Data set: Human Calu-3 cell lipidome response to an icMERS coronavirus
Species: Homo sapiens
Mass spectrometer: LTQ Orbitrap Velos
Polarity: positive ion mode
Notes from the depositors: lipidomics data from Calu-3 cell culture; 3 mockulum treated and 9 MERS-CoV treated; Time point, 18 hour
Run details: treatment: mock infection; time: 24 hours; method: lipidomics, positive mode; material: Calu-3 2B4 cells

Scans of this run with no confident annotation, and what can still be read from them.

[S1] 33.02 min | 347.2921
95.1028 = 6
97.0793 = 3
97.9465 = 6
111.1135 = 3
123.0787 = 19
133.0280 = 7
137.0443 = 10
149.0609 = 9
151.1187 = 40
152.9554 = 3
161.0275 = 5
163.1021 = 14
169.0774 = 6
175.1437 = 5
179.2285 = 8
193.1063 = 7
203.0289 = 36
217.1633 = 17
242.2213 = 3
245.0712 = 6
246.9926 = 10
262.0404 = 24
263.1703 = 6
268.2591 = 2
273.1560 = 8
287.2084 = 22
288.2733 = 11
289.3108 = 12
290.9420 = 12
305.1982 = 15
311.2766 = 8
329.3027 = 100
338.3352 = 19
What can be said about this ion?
Best ion formula, uncertain: C21H40NaO2+. Another ion of the same compound would help confirm this. Some main peaks are unassigned, so the spectrum may be mixed.

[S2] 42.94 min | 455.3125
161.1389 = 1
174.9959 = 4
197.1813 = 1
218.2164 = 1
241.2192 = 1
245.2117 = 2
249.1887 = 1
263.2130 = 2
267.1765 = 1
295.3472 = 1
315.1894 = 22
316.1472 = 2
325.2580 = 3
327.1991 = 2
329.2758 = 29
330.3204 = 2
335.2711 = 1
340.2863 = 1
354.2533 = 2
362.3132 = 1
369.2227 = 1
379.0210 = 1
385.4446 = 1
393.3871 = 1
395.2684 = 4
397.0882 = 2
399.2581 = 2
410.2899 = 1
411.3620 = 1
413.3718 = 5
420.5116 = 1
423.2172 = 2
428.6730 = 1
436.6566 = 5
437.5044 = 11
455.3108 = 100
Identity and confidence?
Best ion formula, uncertain: C27H44NaO4+.

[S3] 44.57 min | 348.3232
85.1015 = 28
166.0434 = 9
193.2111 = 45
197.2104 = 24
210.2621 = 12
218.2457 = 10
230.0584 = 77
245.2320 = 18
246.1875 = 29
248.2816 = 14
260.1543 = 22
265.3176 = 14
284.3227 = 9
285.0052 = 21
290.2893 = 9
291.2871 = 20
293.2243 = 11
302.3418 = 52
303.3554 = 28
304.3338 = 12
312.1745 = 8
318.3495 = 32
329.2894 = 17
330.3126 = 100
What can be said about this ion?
Precursor loses H2O to 330.3126, CO2 to 304.3338. Small ions: 85.1015 C6H13+. Formula: undetermined. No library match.

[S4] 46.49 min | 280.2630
95.0852 = 14 C7H11+
97.1009 = 7 C7H13+
100.0755 = 4 C5H10NO+
107.0854 = 3
109.1010 = 16 C8H13+
111.0801 = 3
111.1167 = 4 C8H15+
114.0912 = 9 C6H12NO+
119.0854 = 4 C9H11+
121.1011 = 7 C9H13+
123.1167 = 12 C9H15+
128.1069 = 8 C7H14NO+
133.1012 = 6 C10H13+
135.1167 = 8 C10H15+
137.1325 = 8 C10H17+
139.1118 = 3
142.1227 = 7 C8H16NO+
147.1168 = 6 C11H15+
149.1324 = 9 C11H17+
151.1480 = 7 C11H19+
156.1383 = 5 C9H18NO+
161.1324 = 7
163.1480 = 8 C12H19+
165.1637 = 11 C12H21+
167.1430 = 4
170.1539 = 5 C10H20NO+
175.1480 = 8
179.1797 = 7 C13H23+
184.1694 = 6 C11H22NO+ loss of C7H12
189.1639 = 5
198.1852 = 5 C12H24NO+ loss of C6H10
219.2112 = 3
221.2261 = 4 C16H29+ loss of C2H5NO
245.2264 = 61 C18H29+ loss of H2O + NH3
263.2369 = 89 C18H31O+ loss of NH3
280.2632 = 100 C18H34NO+ (precursor)
Which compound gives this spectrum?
Likely the lipid FA 18:2 amide (C18H33NO, [M+H]+). Estimated probability 0.73.

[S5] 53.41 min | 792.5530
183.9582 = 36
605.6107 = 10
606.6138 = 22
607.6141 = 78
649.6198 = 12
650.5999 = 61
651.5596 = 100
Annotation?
Best ion formula, uncertain: C45H79NO8P+.

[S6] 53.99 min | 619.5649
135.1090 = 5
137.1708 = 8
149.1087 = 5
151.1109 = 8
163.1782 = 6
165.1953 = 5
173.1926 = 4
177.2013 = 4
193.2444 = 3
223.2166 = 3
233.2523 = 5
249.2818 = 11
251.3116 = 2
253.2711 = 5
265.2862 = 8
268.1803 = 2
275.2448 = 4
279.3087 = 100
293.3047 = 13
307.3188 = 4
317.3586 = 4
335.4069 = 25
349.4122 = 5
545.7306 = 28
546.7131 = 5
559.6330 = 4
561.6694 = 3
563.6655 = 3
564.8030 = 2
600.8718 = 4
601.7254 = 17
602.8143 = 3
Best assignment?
Composition C40H75O4+; not identified further. A better scan would help confirm this. Some main peaks are unassigned, so the spectrum may be mixed.

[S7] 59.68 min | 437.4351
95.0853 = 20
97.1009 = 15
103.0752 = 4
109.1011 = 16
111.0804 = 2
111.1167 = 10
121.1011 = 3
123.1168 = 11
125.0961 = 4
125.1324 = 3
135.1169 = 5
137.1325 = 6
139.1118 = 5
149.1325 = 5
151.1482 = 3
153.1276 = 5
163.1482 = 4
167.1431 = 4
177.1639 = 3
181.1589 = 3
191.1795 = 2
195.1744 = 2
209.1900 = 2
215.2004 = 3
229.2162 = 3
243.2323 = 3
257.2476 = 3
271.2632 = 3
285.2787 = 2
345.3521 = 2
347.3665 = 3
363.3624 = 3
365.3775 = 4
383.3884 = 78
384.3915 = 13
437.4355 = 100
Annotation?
Formula candidates: C29H57O2+ (94% of fragment height). If C29H57O2+: main product ions: 383.3884 C25H51O2+, 365.3775 C25H49O+, 363.3624 C25H47O+, 181.1589 C12H21O+, 177.1639 C13H21+, 167.1431 C11H19O+, 163.1482 C12H19+, 153.1276 C10H17O+, 149.1325 C11H17+, 139.1118 C9H15O+, 137.1325 C10H17+, 135.1169 C10H15+, 125.1324 C9H17+, 125.0961 C8H13O+, 123.1168 C9H15+, 121.1011 C9H13+, 111.1167 C8H15+, 109.1011 C8H13+, 103.0752 C5H11O2+, 97.1009 C7H13+, 95.0853 C7H11+. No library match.

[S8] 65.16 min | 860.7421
183.9372 = 5
385.2839 = 23
387.3445 = 2
474.3872 = 9
476.3974 = 100
675.6880 = 4
696.7482 = 5
697.7361 = 12
698.7372 = 43
719.7482 = 4
817.7116 = 3
842.7349 = 16 C50H101NO6P+ loss of H2O
843.7449 = 2
What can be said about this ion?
A weak lead: PC O-42:0, C50H102NO7P, [M+H]+. A better scan would help confirm this. Estimated probability 0.63.

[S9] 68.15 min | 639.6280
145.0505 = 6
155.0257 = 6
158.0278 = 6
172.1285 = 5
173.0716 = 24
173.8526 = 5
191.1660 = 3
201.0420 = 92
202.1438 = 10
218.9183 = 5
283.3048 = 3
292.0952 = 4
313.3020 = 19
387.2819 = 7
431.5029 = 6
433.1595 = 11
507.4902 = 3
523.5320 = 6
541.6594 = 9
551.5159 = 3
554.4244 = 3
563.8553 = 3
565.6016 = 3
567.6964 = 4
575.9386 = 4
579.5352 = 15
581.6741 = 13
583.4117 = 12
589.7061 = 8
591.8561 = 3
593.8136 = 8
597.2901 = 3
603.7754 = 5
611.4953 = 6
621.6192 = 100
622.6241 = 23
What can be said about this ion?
Best ion formula, uncertain: C41H83O4+.

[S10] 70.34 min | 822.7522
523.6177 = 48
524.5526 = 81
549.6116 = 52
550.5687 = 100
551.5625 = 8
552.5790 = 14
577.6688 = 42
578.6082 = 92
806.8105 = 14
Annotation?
Best ion formula, uncertain: C51H100NO6+.

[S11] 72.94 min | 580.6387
95.0852 = 12 C7H11+
96.0885 = 1
97.1009 = 5 C7H13+
98.1042 = 1
109.1011 = 9 C8H13+
110.1045 = 2
111.1168 = 2 C8H15+
123.1168 = 5 C9H15+
124.1199 = 1
125.1327 = 1 C9H17+
137.1323 = 2 C10H17+
151.1479 = 1 C11H19+
165.1639 = 1 C12H21+
239.2370 = 3 C16H31O+
240.2407 = 1
254.2851 = 1 C17H36N+
267.2688 = 1 C18H35O+
268.2736 = 1
268.3004 = 2 C18H38N+
282.3152 = 1 C19H40N+
296.3311 = 4 C20H42N+
300.3253 = 1 C19H42NO+
324.3625 = 4 C22H46N+
352.3939 = 2 C24H50N+
562.6279 = 5 C39H80N+ loss of H2O
580.6384 = 100 C39H82NO+ (precursor)
Which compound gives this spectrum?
Ion C39H82NO+, likely [M+H]+ of C39H81NO; structure open. Estimated probability 0.81.

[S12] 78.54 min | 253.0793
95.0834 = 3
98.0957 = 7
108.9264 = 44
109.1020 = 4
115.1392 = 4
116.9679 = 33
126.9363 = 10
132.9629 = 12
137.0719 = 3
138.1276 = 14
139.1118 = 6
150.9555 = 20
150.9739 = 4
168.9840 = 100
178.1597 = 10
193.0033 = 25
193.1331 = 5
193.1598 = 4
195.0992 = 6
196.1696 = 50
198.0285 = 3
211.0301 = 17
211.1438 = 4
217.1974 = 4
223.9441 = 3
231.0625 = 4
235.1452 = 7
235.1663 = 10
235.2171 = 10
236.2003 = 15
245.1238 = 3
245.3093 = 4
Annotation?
Small ions: 98.0957 C6H12N+. Formula: undetermined. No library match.

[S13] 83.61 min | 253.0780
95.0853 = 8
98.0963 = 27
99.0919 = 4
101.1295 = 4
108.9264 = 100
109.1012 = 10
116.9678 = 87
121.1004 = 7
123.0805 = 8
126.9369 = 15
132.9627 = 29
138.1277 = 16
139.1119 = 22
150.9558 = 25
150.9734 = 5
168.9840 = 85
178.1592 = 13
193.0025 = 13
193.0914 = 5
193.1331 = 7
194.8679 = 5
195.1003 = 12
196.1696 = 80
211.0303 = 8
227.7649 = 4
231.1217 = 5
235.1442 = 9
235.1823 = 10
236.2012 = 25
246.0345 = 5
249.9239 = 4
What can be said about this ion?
Small ions: 98.0963 C6H12N+. Formula: undetermined. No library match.

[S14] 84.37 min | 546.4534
148.0190 = 3
177.1977 = 4
193.0828 = 5
205.0815 = 3
213.0576 = 4
224.0829 = 5
280.2113 = 5
316.2007 = 3
318.2630 = 4
353.2242 = 8
363.2773 = 6
373.1522 = 4
377.2210 = 3
403.2947 = 10
428.1844 = 5
433.4095 = 5
441.1431 = 5
444.2899 = 5
447.3995 = 31 C33H51+ loss of CH9NO4
453.1916 = 3
458.4879 = 7
461.3243 = 19
462.2102 = 10
465.2372 = 6
469.4572 = 3
486.3490 = 20
487.3551 = 7
493.5890 = 3
502.2752 = 5
510.5058 = 3
511.5656 = 5
516.5836 = 3
528.5520 = 27
529.4241 = 100 C34H57O4+ loss of NH3
530.2012 = 5
537.9778 = 5
Best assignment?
Best ion formula, uncertain: C34H60NO4+. A better scan would help confirm this. Estimated probability 0.61.

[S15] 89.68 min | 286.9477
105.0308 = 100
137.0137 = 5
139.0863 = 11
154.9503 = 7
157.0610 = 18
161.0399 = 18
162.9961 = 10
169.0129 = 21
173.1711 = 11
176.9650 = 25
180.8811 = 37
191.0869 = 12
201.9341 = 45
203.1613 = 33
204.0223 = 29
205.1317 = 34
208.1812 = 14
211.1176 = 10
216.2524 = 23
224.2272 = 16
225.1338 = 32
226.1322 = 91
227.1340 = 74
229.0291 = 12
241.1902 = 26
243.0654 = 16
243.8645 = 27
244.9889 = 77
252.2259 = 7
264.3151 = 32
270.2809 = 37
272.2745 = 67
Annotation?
Formula: undetermined. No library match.
